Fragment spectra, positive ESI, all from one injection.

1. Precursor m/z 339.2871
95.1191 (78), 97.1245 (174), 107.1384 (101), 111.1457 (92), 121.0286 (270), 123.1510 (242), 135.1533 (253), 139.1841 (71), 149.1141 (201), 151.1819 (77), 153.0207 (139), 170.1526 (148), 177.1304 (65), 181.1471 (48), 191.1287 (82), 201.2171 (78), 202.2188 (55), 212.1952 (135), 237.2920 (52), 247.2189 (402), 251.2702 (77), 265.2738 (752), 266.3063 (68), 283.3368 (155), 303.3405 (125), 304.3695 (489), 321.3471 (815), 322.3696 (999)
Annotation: Ion formula probably C21H39O3+. This scan alone may not settle the call. Some main peaks are unassigned, so the spectrum may be mixed. tR 5367 s.

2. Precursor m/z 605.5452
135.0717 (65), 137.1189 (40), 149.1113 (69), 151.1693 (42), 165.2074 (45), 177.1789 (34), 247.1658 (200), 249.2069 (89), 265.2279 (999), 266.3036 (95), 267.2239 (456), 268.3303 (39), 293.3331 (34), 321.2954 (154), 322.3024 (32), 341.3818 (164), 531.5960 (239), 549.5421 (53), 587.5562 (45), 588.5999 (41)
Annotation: Ion formula probably C39H73O4+. This scan alone may not settle the call. tR 5343 s.

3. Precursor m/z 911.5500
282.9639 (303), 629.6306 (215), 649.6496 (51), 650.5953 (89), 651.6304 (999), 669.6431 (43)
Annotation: Ion formula probably C47H85NaO13P+. This scan alone may not settle the call. tR 5329 s.

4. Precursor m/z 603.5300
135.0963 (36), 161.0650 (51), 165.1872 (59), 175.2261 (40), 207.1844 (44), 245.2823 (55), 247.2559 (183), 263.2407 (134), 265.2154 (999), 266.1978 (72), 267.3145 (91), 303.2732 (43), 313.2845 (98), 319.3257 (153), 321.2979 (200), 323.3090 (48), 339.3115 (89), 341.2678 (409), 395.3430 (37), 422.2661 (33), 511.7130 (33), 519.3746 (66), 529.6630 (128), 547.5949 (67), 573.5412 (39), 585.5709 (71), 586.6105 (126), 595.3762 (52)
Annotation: Ion formula probably C39H71O4+. tR 5310 s.

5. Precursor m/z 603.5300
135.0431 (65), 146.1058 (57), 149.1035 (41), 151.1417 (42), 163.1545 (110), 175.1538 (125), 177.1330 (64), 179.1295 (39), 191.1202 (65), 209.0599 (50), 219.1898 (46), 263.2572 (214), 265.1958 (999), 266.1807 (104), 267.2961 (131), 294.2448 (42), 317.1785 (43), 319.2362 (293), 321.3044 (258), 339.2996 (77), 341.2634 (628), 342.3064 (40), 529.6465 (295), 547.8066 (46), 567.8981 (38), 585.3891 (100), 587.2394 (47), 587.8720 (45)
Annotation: Composition C39H71O4+; not identified further. This scan alone may not settle the call. tR 5379 s.

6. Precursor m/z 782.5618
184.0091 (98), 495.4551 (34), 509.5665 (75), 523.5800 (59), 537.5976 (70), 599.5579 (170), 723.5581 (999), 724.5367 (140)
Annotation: Ion formula probably C44H81NO8P+. This scan alone may not settle the call. tR 5392 s.

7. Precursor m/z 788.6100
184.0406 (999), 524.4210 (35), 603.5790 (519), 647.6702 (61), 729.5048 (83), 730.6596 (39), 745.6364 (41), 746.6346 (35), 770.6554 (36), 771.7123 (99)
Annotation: Ion formula probably C44H87NO8P+. This scan alone may not settle the call. tR 5348 s.

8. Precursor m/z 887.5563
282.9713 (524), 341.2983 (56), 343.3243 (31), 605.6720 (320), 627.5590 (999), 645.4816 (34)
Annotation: Ion formula probably C47H84O13P+. Another ion of the same compound would help confirm this. Estimated probability 0.66. tR 5318 s.

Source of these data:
Species: Homo sapiens
Instrument: LTQ Orbitrap Velos
Preparation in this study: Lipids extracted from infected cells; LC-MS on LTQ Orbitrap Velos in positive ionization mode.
Sample: material: cells; method: lipidomics, positive ionization, LTQ Orbitrap Velos; treatment: icSARS-CoV delta ORF6 mutant infection; strain: 2B4; dose: MOI 5; time: 24 h post-infection
Dataset: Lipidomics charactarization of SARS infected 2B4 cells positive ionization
Keywords: proteomics
